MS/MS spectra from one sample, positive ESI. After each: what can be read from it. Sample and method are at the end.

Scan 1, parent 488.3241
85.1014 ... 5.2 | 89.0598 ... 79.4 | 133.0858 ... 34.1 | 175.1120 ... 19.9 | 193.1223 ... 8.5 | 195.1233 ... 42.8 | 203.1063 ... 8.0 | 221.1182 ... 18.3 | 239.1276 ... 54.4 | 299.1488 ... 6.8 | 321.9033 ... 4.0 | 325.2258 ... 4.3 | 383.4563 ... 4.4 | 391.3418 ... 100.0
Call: By mass alone: 133.0858 C6H13O3+, 89.0598 C4H9O2+, 85.1014 C6H13+. Possible markers: 133.0858 (polyethylene glycol unit), 89.0598 (polyethylene glycol unit). No formula scored well. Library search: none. Retention time: 5.4 min.

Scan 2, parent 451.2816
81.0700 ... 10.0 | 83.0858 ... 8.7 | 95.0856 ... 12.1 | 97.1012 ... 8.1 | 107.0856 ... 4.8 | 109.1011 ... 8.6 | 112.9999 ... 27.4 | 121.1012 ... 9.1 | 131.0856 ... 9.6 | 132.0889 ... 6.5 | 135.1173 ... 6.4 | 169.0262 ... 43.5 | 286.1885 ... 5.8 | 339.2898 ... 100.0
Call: [M+H]+ of C22H43O7P; a weak lead is CCCCCCCCC=CCCCCCCCC(=O)OCC(O)COP(=O)(O)OC or something close to it. Likely class: Glycerophospholipids. Retention time: 5.3 min.
Chance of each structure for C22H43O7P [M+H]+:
CCCCCCCCC=CCCCCCCCC(=O)OCC(O)COP(=O)(O)OC 62%
CCCCCCCCC=CCCCCCCCC(=O)OC(CO)COP(=O)(O)OC 8%
not listed 30%
Peaks:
81.0700: C6H9+
83.0858: C6H11+
95.0856: C7H11+
97.1012: C7H13+
107.0856: C8H11+
109.1011: C8H13+
112.9999: CH6O4P+
121.1012: C9H13+
131.0856: C10H11+
135.1173: C10H15+
169.0262: C4H10O5P+
339.2898: C21H39O3+

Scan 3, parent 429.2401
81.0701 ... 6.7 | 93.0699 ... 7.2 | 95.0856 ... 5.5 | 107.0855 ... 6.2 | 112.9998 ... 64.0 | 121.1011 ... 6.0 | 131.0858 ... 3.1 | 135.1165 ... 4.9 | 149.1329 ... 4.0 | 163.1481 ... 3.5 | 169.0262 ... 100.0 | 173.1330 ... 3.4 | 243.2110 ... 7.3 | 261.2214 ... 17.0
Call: Ion formula probably C22H38O6P+. Another ion of the same compound would help confirm this. Retention time: 5.0 min.
Peaks:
81.0701: C6H9+
93.0699: C7H9+
95.0856: C7H11+
107.0855: C8H11+
112.9998: CH6O4P+
121.1011: C9H13+
135.1165: C10H15+
169.0262: C4H10O5P+
243.2110: C18H27+
261.2214: C18H29O+

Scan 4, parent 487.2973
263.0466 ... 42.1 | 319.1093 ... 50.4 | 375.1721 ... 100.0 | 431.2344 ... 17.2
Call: [M+H]+ of C29H43O4P; best candidate, uncertain: CC(C)(C)c1cc2c(c(C(C)(C)C)c1)OP(=O)(O)Oc1c(cc(C(C)(C)C)cc1C(C)(C)C)C2. Likely class: Organic phosphoric acids and derivatives. Retention time: 5.5 min.
Chance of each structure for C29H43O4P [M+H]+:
CC(C)(C)c1cc2c(c(C(C)(C)C)c1)OP(=O)(O)Oc1c(cc(C(C)(C)C)cc1C(C)(C)C)C2 54%
CC(C)(C)c1ccc2c(C(C)(C)C)c1Cc1c(C(C)(C)C)ccc(c1C(C)(C)C)OP(=O)(O)O2 4%
COP1(=O)Oc2c(cc(C(C)(C)C)cc2C(C)(C)C)-c2cc(C(C)(C)C)cc(C(C)(C)C)c2O1 4%
CC(C)(C)c1cc2c(c(C(C)(C)C)c1)Cc1c(cc(C(C)(C)C)cc1C(C)(C)C)OP(=O)(O)O2 4%
not listed 34%
Peaks:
263.0466: C13H12O4P+
319.1093: C17H20O4P+
375.1721: C21H28O4P+
431.2344: C25H36O4P+ (C4H8 lost)

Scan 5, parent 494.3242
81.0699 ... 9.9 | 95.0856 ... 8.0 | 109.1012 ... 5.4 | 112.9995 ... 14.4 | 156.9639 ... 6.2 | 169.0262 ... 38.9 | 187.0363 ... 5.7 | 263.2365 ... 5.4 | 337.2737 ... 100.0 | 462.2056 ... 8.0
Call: Ion formula probably C24H49NO7P+. Likely class: Glycerophospholipids. Retention time: 5.2 min.
Peaks:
81.0699: C6H9+
95.0856: C7H11+
109.1012: C8H13+
112.9995: CH6O4P+
169.0262: C4H10O5P+
187.0363: C4H12O6P+
263.2365: C18H31O+
337.2737: C21H37O3+

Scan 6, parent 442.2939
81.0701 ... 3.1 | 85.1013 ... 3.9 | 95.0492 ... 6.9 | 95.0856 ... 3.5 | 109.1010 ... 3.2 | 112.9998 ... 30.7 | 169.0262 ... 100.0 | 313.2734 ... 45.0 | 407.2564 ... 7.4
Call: [M+NH4]+ of C20H41O7P; a weak lead is CCCCCCCCCCCCCCCC(=O)OCC(O)COP(=O)(O)OC or something close to it. Likely class: Glycerophospholipids. Retention time: 5.3 min.
Chance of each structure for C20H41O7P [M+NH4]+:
CCCCCCCCCCCCCCCC(=O)OCC(O)COP(=O)(O)OC 54%
CCCCCCCCCCCCCCCC(=O)OC(CO)COP(=O)(O)OC (in silico) 3%
not listed 43%
Peaks:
95.0492: C6H7O+
112.9998: CH6O4P+
169.0262: C4H10O5P+
313.2734: C19H37O3+
407.2564: C20H40O6P+ (H2O + NH3 lost)

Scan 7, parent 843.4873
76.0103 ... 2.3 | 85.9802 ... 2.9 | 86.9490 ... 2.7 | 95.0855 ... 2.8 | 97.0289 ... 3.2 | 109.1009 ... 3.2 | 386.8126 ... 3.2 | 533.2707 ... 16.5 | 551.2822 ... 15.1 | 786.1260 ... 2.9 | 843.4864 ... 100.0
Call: Likely formula C45H72O13 ([M+Na]+, ion C45H72NaO13+). A better scan would help confirm this. Retention time: 5.3 min.
Peaks:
95.0855: C7H11+
97.0289: C5H5O2+
109.1009: C8H13+
533.2707: C27H42NaO9+
551.2822: C27H44NaO10+
843.4864: C45H72NaO13+ (precursor)

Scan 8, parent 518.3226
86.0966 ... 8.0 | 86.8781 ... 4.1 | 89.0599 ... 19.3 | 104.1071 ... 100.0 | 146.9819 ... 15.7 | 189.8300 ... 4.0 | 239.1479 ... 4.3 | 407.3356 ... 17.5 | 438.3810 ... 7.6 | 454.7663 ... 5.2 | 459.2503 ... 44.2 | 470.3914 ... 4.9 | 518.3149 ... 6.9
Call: Likely the lipid LPC 16:0 (C24H50NO7P, [M+Na]+). Retention time: 5.1 min.
Peaks:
86.0966: C5H12N+
104.1071: C5H14NO+
146.9819: C2H5NaO4P+
459.2503: C21H41NaO7P+ (C3H9N lost)

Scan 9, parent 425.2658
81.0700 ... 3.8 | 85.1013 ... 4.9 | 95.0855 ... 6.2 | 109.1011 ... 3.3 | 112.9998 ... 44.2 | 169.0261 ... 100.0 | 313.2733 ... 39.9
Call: [M+H]+ of C20H41O7P; a weak lead is CCCCCCCCCCCCCCCC(=O)OCC(O)COP(=O)(O)OC or something close to it. Likely class: Glycerophospholipids. Retention time: 5.3 min.
Chance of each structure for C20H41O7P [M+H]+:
CCCCCCCCCCCCCCCC(=O)OCC(O)COP(=O)(O)OC 62%
CCCCCCCCCCCCCCCC(=O)OC(CO)COP(=O)(O)OC (in silico) 5%
not listed 33%
Peaks:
85.1013: C6H13+
95.0855: C7H11+
112.9998: CH6O4P+
169.0261: C4H10O5P+
313.2733: C19H37O3+

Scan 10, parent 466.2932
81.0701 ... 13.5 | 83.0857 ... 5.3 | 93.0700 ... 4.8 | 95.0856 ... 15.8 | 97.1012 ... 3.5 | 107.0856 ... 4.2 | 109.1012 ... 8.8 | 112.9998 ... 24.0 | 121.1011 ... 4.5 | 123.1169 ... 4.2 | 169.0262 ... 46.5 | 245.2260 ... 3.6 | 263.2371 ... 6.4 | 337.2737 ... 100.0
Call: [M+NH4]+ of C22H41O7P; a weak lead is CCCCCC=CCC=CCCCCCCCC(=O)OCC(O)COP(=O)(O)OC or something close to it. Likely class: Glycerophospholipids. Retention time: 5.2 min.
Chance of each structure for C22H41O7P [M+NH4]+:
CCCCCC=CCC=CCCCCCCCC(=O)OCC(O)COP(=O)(O)OC 52%
CCCCCC=CCC=CCCCCCCCC(=O)OC(CO)COP(=O)(O)OC (in silico) 4%
not listed 44%
Peaks:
81.0701: C6H9+
83.0857: C6H11+
93.0700: C7H9+
95.0856: C7H11+
107.0856: C8H11+
109.1012: C8H13+
112.9998: CH6O4P+
121.1011: C9H13+
123.1169: C9H15+
169.0262: C4H10O5P+
263.2371: C18H31O+
337.2737: C21H37O3+

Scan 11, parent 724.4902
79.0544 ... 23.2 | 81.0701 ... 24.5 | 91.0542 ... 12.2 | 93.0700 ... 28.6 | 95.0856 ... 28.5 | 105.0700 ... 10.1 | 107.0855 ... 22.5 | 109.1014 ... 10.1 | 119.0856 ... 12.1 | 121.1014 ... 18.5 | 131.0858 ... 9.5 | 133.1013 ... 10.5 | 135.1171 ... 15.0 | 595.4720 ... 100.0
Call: Ion formula probably C40H71NO8P+. Retention time: 5.4 min.
Peaks:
79.0544: C6H7+
81.0701: C6H9+
91.0542: C7H7+
93.0700: C7H9+
95.0856: C7H11+
105.0700: C8H9+
107.0855: C8H11+
109.1014: C8H13+
119.0856: C9H11+
121.1014: C9H13+
131.0858: C10H11+
133.1013: C10H13+
135.1171: C10H15+

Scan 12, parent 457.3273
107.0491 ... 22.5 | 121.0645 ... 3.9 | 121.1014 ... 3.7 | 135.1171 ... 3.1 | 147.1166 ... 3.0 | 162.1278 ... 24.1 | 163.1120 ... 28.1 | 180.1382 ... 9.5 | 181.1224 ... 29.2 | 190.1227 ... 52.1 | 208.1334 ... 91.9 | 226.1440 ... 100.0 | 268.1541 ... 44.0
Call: Formula candidates: C24H45N2O6+, score 0.74. Under C24H45N2O6+: peaks explained: 268.1541 C14H22NO4+, 226.1440 C12H20NO3+, 208.1334 C12H18NO2+, 190.1227 C12H16NO+, 181.1224 C11H17O2+, 180.1382 C11H18NO+, 163.1120 C11H15O+, 162.1278 C11H16N+, 107.0491 C7H7O+. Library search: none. Retention time: 5.5 min.

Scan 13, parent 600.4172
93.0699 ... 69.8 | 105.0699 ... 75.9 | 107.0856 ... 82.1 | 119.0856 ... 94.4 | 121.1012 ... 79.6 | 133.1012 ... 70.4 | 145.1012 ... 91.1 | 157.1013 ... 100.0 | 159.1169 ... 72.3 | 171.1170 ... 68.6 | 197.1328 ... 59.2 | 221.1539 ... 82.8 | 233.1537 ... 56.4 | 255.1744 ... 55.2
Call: By mass alone: 171.1170 C13H15+, 159.1169 C12H15+, 157.1013 C12H13+, 145.1012 C11H13+, 133.1012 C10H13+, 121.1012 C9H13+, 119.0856 C9H11+, 107.0856 C8H11+, 105.0699 C8H9+, 93.0699 C7H9+. Formula candidates: C36H59NO4P+, score 0.14. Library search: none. Retention time: 5.6 min.

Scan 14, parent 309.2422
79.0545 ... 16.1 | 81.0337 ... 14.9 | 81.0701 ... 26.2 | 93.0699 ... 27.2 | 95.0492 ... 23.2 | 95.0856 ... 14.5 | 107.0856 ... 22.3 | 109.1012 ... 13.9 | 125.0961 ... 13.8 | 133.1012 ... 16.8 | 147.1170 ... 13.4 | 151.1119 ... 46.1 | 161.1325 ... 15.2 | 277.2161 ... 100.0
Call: Likely the lipid FA 18:3;O methyl ester (C19H32O3, [M+H]+). Retention time: 5.6 min.
Peaks:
79.0545: C6H7+
81.0337: C5H5O+
81.0701: C6H9+
93.0699: C7H9+
95.0492: C6H7O+
95.0856: C7H11+
107.0856: C8H11+
109.1012: C8H13+
125.0961: C8H13O+
133.1012: C10H13+
147.1170: C11H15+
151.1119: C10H15O+
161.1325: C12H17+
277.2161: C18H29O2+ (CH4O lost)

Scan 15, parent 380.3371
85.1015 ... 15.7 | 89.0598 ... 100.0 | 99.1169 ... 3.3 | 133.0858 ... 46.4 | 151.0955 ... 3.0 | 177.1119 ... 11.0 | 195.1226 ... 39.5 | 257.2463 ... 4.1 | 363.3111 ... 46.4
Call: [M+NH4]+ of C20H42O5; probably 3,6,9,12-Tetraoxatetracosan-1-ol, CCCCCCCCCCCCOCCOCCOCCOCCO or a near isomer. Likely class: Organooxygen compounds. Retention time: 5.5 min.
Chance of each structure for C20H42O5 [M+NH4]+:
3,6,9,12-Tetraoxatetracosan-1-ol, CCCCCCCCCCCCOCCOCCOCCOCCO 83%
2-[2-[2-[2-(3-methylundecoxy)ethoxy]ethoxy]ethoxy]ethanol, CCCCCCCCC(C)CCOCCOCCOCCOCCO 6%
not listed 11%
Peaks:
85.1015: C6H13+
195.1226: C8H19O5+
363.3111: C20H43O5+ (NH3 lost)

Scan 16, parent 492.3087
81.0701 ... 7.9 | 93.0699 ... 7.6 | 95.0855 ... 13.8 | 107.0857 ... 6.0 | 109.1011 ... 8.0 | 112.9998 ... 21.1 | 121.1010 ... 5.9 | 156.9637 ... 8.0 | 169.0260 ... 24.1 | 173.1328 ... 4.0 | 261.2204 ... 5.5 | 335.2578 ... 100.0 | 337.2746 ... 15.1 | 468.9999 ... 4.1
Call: Ion formula probably C24H47NO7P+. Retention time: 5.0 min.
Peaks:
81.0701: C6H9+
93.0699: C7H9+
95.0855: C7H11+
107.0857: C8H11+
109.1011: C8H13+
112.9998: CH6O4P+
121.1010: C9H13+
169.0260: C4H10O5P+
173.1328: C13H17+
261.2204: C18H29O+
335.2578: C21H35O3+
337.2746: C21H37O3+

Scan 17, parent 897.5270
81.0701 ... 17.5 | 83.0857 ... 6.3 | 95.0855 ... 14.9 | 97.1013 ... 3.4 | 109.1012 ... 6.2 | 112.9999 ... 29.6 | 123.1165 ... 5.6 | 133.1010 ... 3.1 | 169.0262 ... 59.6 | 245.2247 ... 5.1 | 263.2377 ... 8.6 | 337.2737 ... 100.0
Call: Likely formula C22H41O7P ([2M+H]+, ion C44H83O14P2+). Another ion of the same compound would help confirm this. Retention time: 5.2 min.
Peaks:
81.0701: C6H9+
83.0857: C6H11+
95.0855: C7H11+
109.1012: C8H13+
112.9999: CH6O4P+
123.1165: C9H15+
169.0262: C4H10O5P+
263.2377: C18H31O+
337.2737: C21H37O3+

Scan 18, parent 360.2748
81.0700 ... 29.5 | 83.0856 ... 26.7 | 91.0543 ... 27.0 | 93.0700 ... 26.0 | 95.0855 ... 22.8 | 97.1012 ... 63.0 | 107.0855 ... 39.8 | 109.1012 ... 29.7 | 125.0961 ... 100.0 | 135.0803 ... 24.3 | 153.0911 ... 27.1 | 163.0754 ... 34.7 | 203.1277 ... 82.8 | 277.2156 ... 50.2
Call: Likely formula C19H34O5 ([M+NH4]+, ion C19H38NO5+). Retention time: 5.3 min.
Chance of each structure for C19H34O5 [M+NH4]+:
10-nonanoyloxy-10-oxodecanoic acid, CCCCCCCCC(=O)OC(=O)CCCCCCCCC(=O)O 8%
9-decanoyloxy-9-oxononanoic acid, CCCCCCCCCC(=O)OC(=O)CCCCCCCC(=O)O 4%
not listed 88%
Peaks:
81.0700: C6H9+
83.0856: C6H11+
91.0543: C7H7+
93.0700: C7H9+
95.0855: C7H11+
97.1012: C7H13+
107.0855: C8H11+
109.1012: C8H13+
125.0961: C8H13O+
135.0803: C9H11O+
153.0911: C9H13O2+
163.0754: C10H11O2+
203.1277: C10H19O4+
277.2156: C18H29O2+ (CH9NO3 lost)

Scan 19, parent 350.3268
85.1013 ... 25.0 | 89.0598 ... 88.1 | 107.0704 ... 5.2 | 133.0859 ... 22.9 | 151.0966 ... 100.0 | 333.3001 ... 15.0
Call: [M+NH4]+ of C19H40O4; a weak lead is 2-[2-(2-tridecoxyethoxy)ethoxy]ethanol, CCCCCCCCCCCCCOCCOCCOCCO or something close to it. Likely class: Organooxygen compounds. Retention time: 5.5 min.
Chance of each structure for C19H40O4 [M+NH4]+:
2-[2-(2-tridecoxyethoxy)ethoxy]ethanol, CCCCCCCCCCCCCOCCOCCOCCO 57%
not listed 43%
Peaks:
85.1013: C6H13+
107.0704: C4H11O3+
151.0966: C6H15O4+
333.3001: C19H41O4+ (NH3 lost)

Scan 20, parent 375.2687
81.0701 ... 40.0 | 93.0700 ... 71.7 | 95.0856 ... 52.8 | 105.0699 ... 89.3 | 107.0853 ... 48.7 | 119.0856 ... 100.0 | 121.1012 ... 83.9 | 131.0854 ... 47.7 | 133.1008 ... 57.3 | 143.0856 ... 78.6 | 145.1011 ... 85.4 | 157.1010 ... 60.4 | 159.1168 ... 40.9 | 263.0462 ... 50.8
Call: Ion formula probably C27H35O+. Retention time: 5.5 min.
Chance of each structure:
3-hydroxy-10'-apo-alpha-carotenal, CC(C=CC=O)=CC=CC=C(C)C=CC=C(C)C=CC1C(C)=CC(O)CC1(C)C as [M+H-H2O]+ 13%
CC(C=CC=O)=CC=CC=C(C)C=CC=C(C)C=CC1C(C)=CC=CC1(C)C as [M+H]+ (in silico) 9%
not listed 78%
Peaks:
81.0701: C6H9+
93.0700: C7H9+
95.0856: C7H11+
105.0699: C8H9+
107.0853: C8H11+
119.0856: C9H11+
121.1012: C9H13+
131.0854: C10H11+
133.1008: C10H13+
143.0856: C11H11+
145.1011: C11H13+
157.1010: C12H13+
159.1168: C12H15+

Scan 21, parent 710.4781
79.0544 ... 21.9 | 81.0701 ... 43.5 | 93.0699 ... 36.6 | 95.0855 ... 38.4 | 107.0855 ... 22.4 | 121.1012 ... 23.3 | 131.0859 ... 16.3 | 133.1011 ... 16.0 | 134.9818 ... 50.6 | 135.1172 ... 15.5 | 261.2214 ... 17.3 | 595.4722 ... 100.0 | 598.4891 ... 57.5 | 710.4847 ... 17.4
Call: By mass alone: 135.1172 C10H15+, 133.1011 C10H13+, 131.0859 C10H11+, 121.1012 C9H13+, 107.0855 C8H11+, 95.0855 C7H11+, 93.0699 C7H9+, 81.0701 C6H9+, 79.0544 C6H7+. No formula scored well. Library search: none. Retention time: 5.3 min.

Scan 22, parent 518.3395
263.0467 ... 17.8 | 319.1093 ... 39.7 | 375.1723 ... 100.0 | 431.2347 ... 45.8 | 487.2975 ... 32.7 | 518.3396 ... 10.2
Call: Losses from the precursor: CH5N to 487.2975. Formula candidates: C30H49NO4P+, score 0.37. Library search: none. Retention time: 5.5 min.

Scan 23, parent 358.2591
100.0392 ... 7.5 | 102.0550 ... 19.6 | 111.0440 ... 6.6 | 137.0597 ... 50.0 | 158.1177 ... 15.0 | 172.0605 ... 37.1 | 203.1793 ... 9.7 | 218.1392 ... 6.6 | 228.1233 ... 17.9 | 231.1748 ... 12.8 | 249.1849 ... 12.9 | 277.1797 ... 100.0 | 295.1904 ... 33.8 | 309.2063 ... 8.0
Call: Ion formula probably C19H36NO5+. Retention time: 5.3 min.
Peaks:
111.0440: C6H7O2+
137.0597: C8H9O2+
158.1177: C8H16NO2+
172.0605: C7H10NO4+
218.1392: C10H20NO4+
228.1233: C11H18NO4+
231.1748: C16H23O+
249.1849: C16H25O2+
277.1797: C17H25O3+ (C2H11NO2 lost)
295.1904: C17H27O4+ (C2H9NO lost)
309.2063: C18H29O4+ (CH7NO lost)

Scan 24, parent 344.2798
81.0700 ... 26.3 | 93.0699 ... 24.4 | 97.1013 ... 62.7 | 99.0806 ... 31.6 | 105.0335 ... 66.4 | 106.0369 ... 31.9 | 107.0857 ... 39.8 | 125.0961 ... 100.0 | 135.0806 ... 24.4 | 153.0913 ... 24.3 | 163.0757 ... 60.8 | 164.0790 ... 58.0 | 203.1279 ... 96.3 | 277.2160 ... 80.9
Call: Likely formula C19H34O4 ([M+NH4]+, ion C19H38NO4+). Likely class: Fatty Acyls. Retention time: 5.2 min.
Peaks:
81.0700: C6H9+
93.0699: C7H9+
97.1013: C7H13+
99.0806: C6H11O+
105.0335: C7H5O+
107.0857: C8H11+
125.0961: C8H13O+
135.0806: C9H11O+
153.0913: C9H13O2+
163.0757: C10H11O2+
203.1279: C10H19O4+
277.2160: C18H29O2+ (CH9NO2 lost)

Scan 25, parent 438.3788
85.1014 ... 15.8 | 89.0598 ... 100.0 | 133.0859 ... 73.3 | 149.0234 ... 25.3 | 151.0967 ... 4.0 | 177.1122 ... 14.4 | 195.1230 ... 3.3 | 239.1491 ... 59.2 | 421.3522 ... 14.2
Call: Likely formula C23H48O6 ([M+NH4]+, ion C23H52NO6+). Likely class: Organooxygen compounds. Retention time: 5.5 min.
Chance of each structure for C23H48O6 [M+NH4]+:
2-[2-[2-[2-(2-tridecoxyethoxy)ethoxy]ethoxy]ethoxy]ethanol, CCCCCCCCCCCCCOCCOCCOCCOCCOCCO 13%
CCCCCCCCCCCC(C)OCCOCCOCCOCCOCCO (in silico) 8%
CCCCCCCC(CCCCC)OCCOCCOCCOCCOCCO 3%
not listed 76%
Peaks:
85.1014: C6H13+
239.1491: C10H23O6+
421.3522: C23H49O6+ (NH3 lost)

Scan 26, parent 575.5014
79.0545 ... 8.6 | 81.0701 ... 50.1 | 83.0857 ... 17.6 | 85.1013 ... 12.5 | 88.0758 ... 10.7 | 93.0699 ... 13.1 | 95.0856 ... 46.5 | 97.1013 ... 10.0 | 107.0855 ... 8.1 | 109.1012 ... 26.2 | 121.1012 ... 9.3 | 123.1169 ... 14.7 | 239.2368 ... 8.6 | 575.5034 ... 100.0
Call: Ion formula probably C37H67O4+. The call may need more than this one scan. Retention time: 5.5 min.
Peaks:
79.0545: C6H7+
81.0701: C6H9+
83.0857: C6H11+
85.1013: C6H13+
93.0699: C7H9+
95.0856: C7H11+
97.1013: C7H13+
107.0855: C8H11+
109.1012: C8H13+
121.1012: C9H13+
123.1169: C9H15+
239.2368: C16H31O+
575.5034: C37H67O4+ (precursor)

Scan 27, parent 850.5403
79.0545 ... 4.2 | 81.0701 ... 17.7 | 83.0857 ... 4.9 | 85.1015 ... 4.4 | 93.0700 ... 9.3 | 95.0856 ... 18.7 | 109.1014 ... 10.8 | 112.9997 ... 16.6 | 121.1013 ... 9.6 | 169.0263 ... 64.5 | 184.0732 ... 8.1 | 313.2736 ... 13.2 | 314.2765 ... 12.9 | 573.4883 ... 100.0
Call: By mass alone: 121.1013 C9H13+, 109.1014 C8H13+, 95.0856 C7H11+, 93.0700 C7H9+, 81.0701 C6H9+. No formula scored well. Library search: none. Retention time: 5.3 min.

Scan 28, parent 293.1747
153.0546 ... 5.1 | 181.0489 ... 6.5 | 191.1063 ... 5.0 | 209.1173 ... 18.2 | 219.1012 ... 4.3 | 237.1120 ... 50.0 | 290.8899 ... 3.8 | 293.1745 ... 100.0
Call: Likely formula C17H24O4 ([M+H]+, ion C17H25O4+). Retention time: 5.3 min.
Peaks:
153.0546: C8H9O3+
181.0489: C9H9O4+
191.1063: C12H15O2+
209.1173: C12H17O3+ (C5H8O lost)
219.1012: C13H15O3+ (C4H10O lost)
237.1120: C13H17O4+ (C4H8 lost)
293.1745: C17H25O4+ (precursor)

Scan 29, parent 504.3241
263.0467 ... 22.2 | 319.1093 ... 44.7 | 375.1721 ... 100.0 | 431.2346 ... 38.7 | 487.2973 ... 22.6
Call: [M+NH4]+ of C29H43O4P; best candidate, uncertain: CC(C)(C)c1cc2c(c(C(C)(C)C)c1)OP(=O)(O)Oc1c(cc(C(C)(C)C)cc1C(C)(C)C)C2. Retention time: 5.5 min.
Chance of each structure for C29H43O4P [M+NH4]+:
CC(C)(C)c1cc2c(c(C(C)(C)C)c1)OP(=O)(O)Oc1c(cc(C(C)(C)C)cc1C(C)(C)C)C2 63%
not listed 37%
Peaks:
263.0467: C13H12O4P+
319.1093: C17H20O4P+
375.1721: C21H28O4P+
431.2346: C25H36O4P+ (C4H11N lost)
487.2973: C29H44O4P+ (NH3 lost)

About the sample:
Sample origin: Cucumis melo
Mass spectrometer: Q Exactive
Sample: material: stem 5; treatment: Pseudomonas 3610
Project: bacterized plants
Keywords: Bacterized plants
